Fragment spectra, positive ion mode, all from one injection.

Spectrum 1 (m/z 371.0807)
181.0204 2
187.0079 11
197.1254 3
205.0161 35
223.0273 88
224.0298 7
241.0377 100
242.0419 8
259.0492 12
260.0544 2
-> Reads as metal adduct ion. Retention 2.9 min.

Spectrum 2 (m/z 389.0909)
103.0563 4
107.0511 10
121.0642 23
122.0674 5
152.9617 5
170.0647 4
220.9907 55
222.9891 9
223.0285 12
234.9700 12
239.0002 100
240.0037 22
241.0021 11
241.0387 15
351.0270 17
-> Ion formula probably C20H18KN2O4+. This ion alone may not settle the call. Retention 2.9 min.
Peak assignments: 121.0642 = C8H9O+ | 223.0285 = C11H8KN2O+ | 241.0387 = C11H10KN2O2+

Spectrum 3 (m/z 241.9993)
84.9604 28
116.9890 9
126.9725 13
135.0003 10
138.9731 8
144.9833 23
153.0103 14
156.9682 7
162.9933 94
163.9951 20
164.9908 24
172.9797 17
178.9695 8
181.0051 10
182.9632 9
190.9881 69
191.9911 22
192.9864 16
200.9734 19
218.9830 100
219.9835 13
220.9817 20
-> Reads as inorganic or metal-containing ion. Retention 0.2 min.

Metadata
Organism: Homo sapiens
Instrument: impact
Treatment: surgery (ileocolonic resection or colectomy)
Material: feces
Clinical group: Crohn's disease
Project: SEED Grants - IBD Fecal
Accession: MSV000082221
